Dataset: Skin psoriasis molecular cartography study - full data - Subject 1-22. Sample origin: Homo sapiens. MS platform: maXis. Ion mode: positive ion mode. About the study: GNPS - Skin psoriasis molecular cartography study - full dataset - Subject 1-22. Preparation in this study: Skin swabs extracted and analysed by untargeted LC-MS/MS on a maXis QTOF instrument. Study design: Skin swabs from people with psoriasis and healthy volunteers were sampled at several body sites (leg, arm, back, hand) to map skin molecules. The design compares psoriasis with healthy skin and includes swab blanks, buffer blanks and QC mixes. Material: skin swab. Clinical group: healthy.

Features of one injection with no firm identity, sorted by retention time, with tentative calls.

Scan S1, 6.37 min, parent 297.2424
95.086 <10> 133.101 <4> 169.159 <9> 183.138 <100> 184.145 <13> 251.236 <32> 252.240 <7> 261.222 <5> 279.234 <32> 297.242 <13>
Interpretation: Likely formula C18H32O3 ([M+H]+, ion C18H33O3+).
Annotated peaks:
297.242: C18H33O3+ precursor
261.222: C18H29O+ (loss of 2 H2O)
251.236: C17H31O+ (loss of CH2O2)
183.138: C11H19O2+
169.159: C11H21O+
133.101: C10H13+
95.086: C7H11+

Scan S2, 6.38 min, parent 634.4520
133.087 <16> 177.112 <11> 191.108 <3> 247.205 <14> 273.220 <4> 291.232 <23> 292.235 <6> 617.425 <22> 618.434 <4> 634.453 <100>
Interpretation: Tentatively Nonoxynol-9, CCCCCCCCCc1ccc(OCCOCCOCCOCCOCCOCCOCCOCCOCCO)cc1 (C33H60O10, [M+NH4]+). Class: Phenol ethers.
Annotated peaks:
634.453: C33H64NO10+ precursor
617.425: C33H61O10+ (loss of NH3)
291.232: C19H31O2+
273.220: C19H29O+
247.205: C17H27O+
177.112: C8H17O4+
Chance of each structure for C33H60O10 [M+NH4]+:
0.51 Nonoxynol-9, CCCCCCCCCc1ccc(OCCOCCOCCOCCOCCOCCOCCOCCOCCO)cc1
0.07 CCC(C)CCC(CC)c1ccc(OCCOCCOCCOCCOCCOCCOCCOCCOCCO)cc1
0.06 CCC(C)CC(C)(CC)c1ccc(OCCOCCOCCOCCOCCOCCOCCOCCOCCO)cc1
0.05 CCCCCCC(C)(C)c1ccc(OCCOCCOCCOCCOCCOCCOCCOCCOCCO)cc1
0.31 something else

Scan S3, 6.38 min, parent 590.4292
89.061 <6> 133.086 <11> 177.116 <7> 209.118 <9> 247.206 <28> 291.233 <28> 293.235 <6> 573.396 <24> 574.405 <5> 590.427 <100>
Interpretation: Best ion formula, uncertain: C31H60NO9+.
Annotated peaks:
590.427: C31H60NO9+ precursor
573.396: C31H57O9+ (loss of NH3)
291.233: C19H31O2+
247.206: C17H27O+
209.118: C12H17O3+
177.116: C11H15NO+•

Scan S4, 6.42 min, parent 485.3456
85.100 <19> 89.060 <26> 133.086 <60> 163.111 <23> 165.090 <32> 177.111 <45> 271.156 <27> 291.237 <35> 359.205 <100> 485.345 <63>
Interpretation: Best ion formula, uncertain: C27H49O7+.
Annotated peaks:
485.345: C27H49O7+ precursor
359.205: C18H31O7+
165.090: C10H13O2+
163.111: C11H15O+
85.100: C6H13+
Chance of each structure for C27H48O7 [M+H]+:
0.38 CCCCCCCCCc1ccc(OCCOCCOCCOCCOCCOCCO)cc1
0.10 CCCCCCCCCc1ccccc1OCCOCCOCCOCCOCCOCCO
0.06 CCCCCCCCCOCCOCCOCCOCCOCCOCCOc1ccccc1
0.06 CCCCCC(C)(CC)c1ccc(OCCOCCOCCOCCOCCOCCO)cc1
0.05 CCCCCCC(C)(C)c1ccc(OCCOCCOCCOCCOCCOCCO)cc1
0.35 something else

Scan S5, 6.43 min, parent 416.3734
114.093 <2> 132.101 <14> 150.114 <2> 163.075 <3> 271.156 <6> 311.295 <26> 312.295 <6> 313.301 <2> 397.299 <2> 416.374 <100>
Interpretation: Likely formula C24H49NO4 ([M+H]+, ion C24H50NO4+). Class: Fatty Acyls. A better scan would help confirm this.
Annotated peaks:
416.374: C24H50NO4+ precursor
311.295: C20H39O2+
132.101: C6H14NO2+
Chance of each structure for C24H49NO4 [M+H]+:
0.28 CCCCCCCCCCCCCCCCCC(=O)OCCN(CCO)CCO
0.72 something else

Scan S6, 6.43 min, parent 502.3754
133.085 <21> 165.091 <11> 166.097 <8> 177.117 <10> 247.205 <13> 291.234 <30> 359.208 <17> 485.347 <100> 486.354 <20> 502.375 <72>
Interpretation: Likely formula C27H48O7 ([M+NH4]+, ion C27H52NO7+). A better scan would help confirm this.
Annotated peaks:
502.375: C27H52NO7+ precursor
485.347: C27H49O7+ (loss of NH3)
359.208: C18H31O7+
247.205: C17H27O+
165.091: C10H13O2+
Chance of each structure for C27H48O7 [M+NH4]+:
0.11 CCCCCCC(C)(C)c1ccc(OCCOCCOCCOCCOCCOCCO)cc1
0.10 CCCCCCCCCc1ccc(OCCOCCOCCOCCOCCOCCO)cc1
0.79 something else

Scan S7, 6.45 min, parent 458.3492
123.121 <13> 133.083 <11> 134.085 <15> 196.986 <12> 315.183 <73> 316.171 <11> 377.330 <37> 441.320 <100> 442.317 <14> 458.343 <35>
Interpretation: Ion formula C25H48NO6+; adduct and structure open. A better scan would help confirm this.
Annotated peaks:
458.343: C25H48NO6+ precursor
442.317: C24H44NO6+ (loss of CH4)
441.320: C25H45O6+ (loss of NH3)
377.330: C24H43NO2+•

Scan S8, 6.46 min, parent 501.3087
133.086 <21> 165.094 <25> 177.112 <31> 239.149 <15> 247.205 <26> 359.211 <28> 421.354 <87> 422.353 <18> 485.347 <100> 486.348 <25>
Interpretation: Mass differences fit SO3 to 421.354.

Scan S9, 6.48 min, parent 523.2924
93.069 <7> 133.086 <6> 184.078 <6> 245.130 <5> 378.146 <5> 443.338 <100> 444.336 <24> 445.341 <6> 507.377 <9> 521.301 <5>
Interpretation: Ion formula C23H48NaO9S+; adduct and structure open. A better scan would help confirm this.

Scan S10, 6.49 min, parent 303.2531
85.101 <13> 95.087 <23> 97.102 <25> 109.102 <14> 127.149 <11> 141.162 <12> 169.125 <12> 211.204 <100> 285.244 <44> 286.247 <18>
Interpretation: A weak lead: MG 14:0, C17H34O4, [M+H]+. A better scan would help confirm this.
Annotated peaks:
285.244: C17H33O3+ (loss of H2O)
211.204: C14H27O+ (loss of C3H8O3)
127.149: C9H19+
109.102: C8H13+
97.102: C7H13+
85.101: C6H13+

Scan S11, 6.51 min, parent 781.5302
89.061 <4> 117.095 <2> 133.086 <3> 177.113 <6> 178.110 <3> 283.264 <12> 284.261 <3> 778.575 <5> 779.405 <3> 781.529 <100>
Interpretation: Best ion formula, uncertain: C40H77O14+.

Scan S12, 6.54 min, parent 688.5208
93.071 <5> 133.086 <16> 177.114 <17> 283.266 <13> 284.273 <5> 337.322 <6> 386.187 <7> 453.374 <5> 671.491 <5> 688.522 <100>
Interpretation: Best ion formula, uncertain: C34H74NO12+.

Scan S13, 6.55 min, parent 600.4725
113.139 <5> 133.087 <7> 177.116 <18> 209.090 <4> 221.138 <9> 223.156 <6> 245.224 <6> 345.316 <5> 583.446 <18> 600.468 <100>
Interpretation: Ion formula C30H66NO10+; adduct and structure open. A better scan would help confirm this.

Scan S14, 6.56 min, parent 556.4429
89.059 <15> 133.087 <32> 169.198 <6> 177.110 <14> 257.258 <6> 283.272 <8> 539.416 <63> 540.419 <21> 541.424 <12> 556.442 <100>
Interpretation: Best ion formula, uncertain: C28H62NO9+. A better scan would help confirm this.

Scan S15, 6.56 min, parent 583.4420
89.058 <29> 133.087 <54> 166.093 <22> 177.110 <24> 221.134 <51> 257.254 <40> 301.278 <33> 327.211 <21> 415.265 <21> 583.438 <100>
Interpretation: Ion formula C30H63O10+; adduct and structure open. A better scan would help confirm this. Some main peaks are unassigned, so the spectrum may be mixed.

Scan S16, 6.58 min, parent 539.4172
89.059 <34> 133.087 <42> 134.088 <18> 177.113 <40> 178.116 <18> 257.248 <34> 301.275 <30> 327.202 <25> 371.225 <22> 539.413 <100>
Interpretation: Likely formula C28H58O9 ([M+H]+, ion C28H59O9+).

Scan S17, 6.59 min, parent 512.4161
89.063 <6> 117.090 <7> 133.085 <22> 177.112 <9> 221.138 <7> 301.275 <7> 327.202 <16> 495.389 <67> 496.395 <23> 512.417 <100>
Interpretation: [M+NH4]+ of C26H54O8; a weak lead is Dodecylheptaglycol, CCCCCCCCCCCCOCCOCCOCCOCCOCCOCCOCCO or something close to it. Class: Organooxygen compounds. A better scan would help confirm this.
Annotated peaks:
512.417: C26H58NO8+ precursor
495.389: C26H55O8+ (loss of NH3)
327.202: C14H31O8+
221.138: C10H21O5+
177.112: C8H17O4+
133.085: C6H13O3+
Chance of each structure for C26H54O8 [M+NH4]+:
0.55 Dodecylheptaglycol, CCCCCCCCCCCCOCCOCCOCCOCCOCCOCCOCCO
0.45 something else

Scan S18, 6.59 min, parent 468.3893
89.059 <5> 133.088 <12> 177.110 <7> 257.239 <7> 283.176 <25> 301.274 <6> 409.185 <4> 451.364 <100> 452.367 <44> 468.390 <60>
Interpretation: [M+NH4]+ of C24H50O7; a weak lead is Hexaethylene glycol monododecyl ether, CCCCCCCCCCCCOCCOCCOCCOCCOCCOCCO or something close to it. Class: Organooxygen compounds.
Annotated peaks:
468.390: C24H54NO7+ precursor
451.364: C24H51O7+ (loss of NH3)
283.176: C12H27O7+
Chance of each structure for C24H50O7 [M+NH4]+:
0.68 Hexaethylene glycol monododecyl ether, CCCCCCCCCCCCOCCOCCOCCOCCOCCOCCO
0.32 something else

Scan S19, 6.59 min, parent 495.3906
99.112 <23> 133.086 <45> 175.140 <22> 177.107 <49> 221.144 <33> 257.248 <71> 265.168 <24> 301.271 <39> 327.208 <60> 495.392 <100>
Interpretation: Likely formula C26H54O8 ([M+H]+, ion C26H55O8+). Some main peaks are unassigned, so the spectrum may be mixed.

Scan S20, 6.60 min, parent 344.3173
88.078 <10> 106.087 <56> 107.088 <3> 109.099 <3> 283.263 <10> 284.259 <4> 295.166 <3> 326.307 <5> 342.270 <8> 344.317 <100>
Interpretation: Likely N,N-bis(2-hydroxyethyl)hexadecanamide, CCCCCCCCCCCCCCCC(=O)N(CCO)CCO or a close isomer (C20H41NO3, [M+H]+). Class: Fatty Acyls.
Annotated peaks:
344.317: C20H42NO3+ precursor
326.307: C20H40NO2+ (loss of H2O)
284.259: C17H34NO2+ (loss of C3H8O)
283.263: C18H35O2+ (loss of C2H7NO)
106.087: C4H12NO2+
Chance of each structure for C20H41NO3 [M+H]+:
0.77 N,N-bis(2-hydroxyethyl)hexadecanamide, CCCCCCCCCCCCCCCC(=O)N(CCO)CCO
0.23 something else

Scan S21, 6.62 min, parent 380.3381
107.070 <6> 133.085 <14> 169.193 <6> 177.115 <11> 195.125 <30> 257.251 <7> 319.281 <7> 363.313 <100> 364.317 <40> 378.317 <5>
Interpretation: Best ion formula, uncertain: C20H46NO5+. A better scan would help confirm this.

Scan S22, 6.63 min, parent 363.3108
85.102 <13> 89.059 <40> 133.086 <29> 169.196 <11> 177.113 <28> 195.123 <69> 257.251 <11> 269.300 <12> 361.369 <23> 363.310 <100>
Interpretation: [M+H]+ of C20H42O5; a weak lead is 3,6,9,12-Tetraoxatetracosan-1-ol, CCCCCCCCCCCCOCCOCCOCCOCCO or something close to it. Class: Organooxygen compounds.
Annotated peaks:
363.310: C20H43O5+ precursor
195.123: C8H19O5+
169.196: C12H25+
85.102: C6H13+
Chance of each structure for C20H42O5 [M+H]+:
0.33 3,6,9,12-Tetraoxatetracosan-1-ol, CCCCCCCCCCCCOCCOCCOCCOCCO
0.67 something else

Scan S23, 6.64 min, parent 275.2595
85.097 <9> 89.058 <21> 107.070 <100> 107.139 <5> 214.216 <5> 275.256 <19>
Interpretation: [M+H]+ of C16H34O3; a weak lead is 2-(2-dodecoxyethoxy)ethanol, CCCCCCCCCCCCOCCOCCO or something close to it.
Annotated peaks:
275.256: C16H35O3+ precursor
107.070: C4H11O3+
Chance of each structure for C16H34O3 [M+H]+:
0.50 2-(2-dodecoxyethoxy)ethanol, CCCCCCCCCCCCOCCOCCO
0.50 something else

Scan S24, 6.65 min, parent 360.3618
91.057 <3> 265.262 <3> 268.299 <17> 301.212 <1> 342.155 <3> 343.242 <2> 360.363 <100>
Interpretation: [M]+ of C25H46N; a weak lead is Cetalkonium, CCCCCCCCCCCCCCCC[N+](C)(C)Cc1ccccc1 or something close to it. Class: Benzene and substituted derivatives.
Annotated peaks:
360.363: C25H46N+ precursor
268.299: C18H38N+ (loss of C7H8)
Chance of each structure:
0.61 Cetalkonium, CCCCCCCCCCCCCCCC[N+](C)(C)Cc1ccccc1 as [M]+
0.07 N-benzyl-N-methylheptadecan-1-amine, CCCCCCCCCCCCCCCCCN(C)Cc1ccccc1 as [M+H]+
0.06 N-benzyl-7-methyl-N-(7-methyloctyl)octan-1-amine, CC(C)CCCCCCN(CCCCCCC(C)C)Cc1ccccc1 as [M+H]+
0.03 benzyl-dimethyl-(2-methylpentadecyl)azanium, CCCCCCCCCCCCCC(C)C[N+](C)(C)Cc1ccccc1 as [M]+
0.23 something else

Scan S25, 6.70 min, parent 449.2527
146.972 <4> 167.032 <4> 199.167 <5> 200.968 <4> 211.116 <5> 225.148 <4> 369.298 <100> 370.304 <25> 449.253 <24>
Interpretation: Likely 2-[2-(2-tetradecoxyethoxy)ethoxy]ethyl hydrogen sulfate, CCCCCCCCCCCCCCOCCOCCOCCOS(=O)(=O)O or a close isomer (C20H42O7S, [M+Na]+). Class: Organic sulfuric acids and derivatives.
Annotated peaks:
449.253: C20H42NaO7S+ precursor
369.298: C20H42NaO4+ (loss of SO3)
225.148: C13H21O3+
146.972: C2H4NaO4S+
Chance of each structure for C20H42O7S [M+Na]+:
0.76 2-[2-(2-tetradecoxyethoxy)ethoxy]ethyl hydrogen sulfate, CCCCCCCCCCCCCCOCCOCCOCCOS(=O)(=O)O
0.24 something else

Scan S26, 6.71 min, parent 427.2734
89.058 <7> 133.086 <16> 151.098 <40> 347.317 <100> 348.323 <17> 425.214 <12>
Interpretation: [M+H]+ of C20H42O7S; a weak lead is 2-[2-(2-tetradecoxyethoxy)ethoxy]ethyl hydrogen sulfate, CCCCCCCCCCCCCCOCCOCCOCCOS(=O)(=O)O or something close to it. A better scan would help confirm this.
Annotated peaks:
347.317: C20H43O4+ (loss of SO3)
133.086: C6H13O3+
Chance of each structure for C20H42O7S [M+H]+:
0.60 2-[2-(2-tetradecoxyethoxy)ethoxy]ethyl hydrogen sulfate, CCCCCCCCCCCCCCOCCOCCOCCOS(=O)(=O)O
0.40 something else

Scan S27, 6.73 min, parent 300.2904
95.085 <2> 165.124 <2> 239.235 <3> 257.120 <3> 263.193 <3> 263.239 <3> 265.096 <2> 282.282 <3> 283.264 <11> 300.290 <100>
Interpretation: Ion formula C18H38NO2+; adduct and structure open.

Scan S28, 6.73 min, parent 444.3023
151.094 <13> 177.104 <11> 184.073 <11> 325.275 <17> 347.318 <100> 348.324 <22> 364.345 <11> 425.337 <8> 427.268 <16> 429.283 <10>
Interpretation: Best ion formula, uncertain: C20H46NO7S+. This ion alone may not settle the call.
Annotated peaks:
347.318: C20H43O4+ (loss of H3NO3S)
184.073: C9H12O4+•

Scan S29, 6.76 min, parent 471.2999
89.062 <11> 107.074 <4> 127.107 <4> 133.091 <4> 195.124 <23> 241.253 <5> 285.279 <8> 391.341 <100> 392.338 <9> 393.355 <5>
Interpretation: Best ion formula, uncertain: C22H47O8S+. A better scan would help confirm this.
Annotated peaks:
391.341: C22H47O5+ (loss of SO3)
285.279: C18H37O2+
241.253: C16H33O+
195.124: C8H19O5+
Chance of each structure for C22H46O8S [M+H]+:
0.27 CCCCCCCCCCCCCCOCCOCCOCCOCCOS(=O)(=O)O
0.09 CCCCCCCCCCCCOCCOCCOCCOCC(CC)OS(=O)(=O)O
0.04 CCCCCCCCCCOCCCOCCCOCCCOCCCOS(=O)(=O)O
0.60 something else

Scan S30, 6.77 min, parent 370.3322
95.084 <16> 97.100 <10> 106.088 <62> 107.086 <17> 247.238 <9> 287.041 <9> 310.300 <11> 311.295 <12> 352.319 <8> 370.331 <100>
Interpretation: Ion formula C22H44NO3+; adduct and structure open.

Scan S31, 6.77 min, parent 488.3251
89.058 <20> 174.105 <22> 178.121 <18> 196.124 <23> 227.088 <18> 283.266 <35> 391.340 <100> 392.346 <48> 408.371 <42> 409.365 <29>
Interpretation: Ion formula C22H50NO8S+; adduct and structure open. A better scan would help confirm this.

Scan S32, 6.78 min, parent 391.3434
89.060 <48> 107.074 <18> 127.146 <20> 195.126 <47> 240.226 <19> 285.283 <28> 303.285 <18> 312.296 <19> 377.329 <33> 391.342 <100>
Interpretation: Best ion formula, uncertain: C22H47O5+. A better scan would help confirm this.

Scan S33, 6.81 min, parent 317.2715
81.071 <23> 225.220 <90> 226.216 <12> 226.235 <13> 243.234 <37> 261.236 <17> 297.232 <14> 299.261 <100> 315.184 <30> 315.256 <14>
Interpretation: Mass differences fit H2O to 299.261. By mass alone: 81.071 C6H9+.

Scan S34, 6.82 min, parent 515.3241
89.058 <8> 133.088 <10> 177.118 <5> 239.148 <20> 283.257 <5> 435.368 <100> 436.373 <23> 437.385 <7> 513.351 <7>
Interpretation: Best ion formula, uncertain: C24H51O9S+. A better scan would help confirm this.
Annotated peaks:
435.368: C24H51O6+ (loss of SO3)
239.148: C10H23O6+
89.058: C4H9O2+
Chance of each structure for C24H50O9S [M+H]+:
0.27 CCCCCCCCCCCCCCOCCOCCOCCOCCOCCOS(=O)(=O)O
0.08 CCCCCCCCCCOCCCOCCCOCCCOCCCOCCOS(=O)(=O)O
0.65 something else
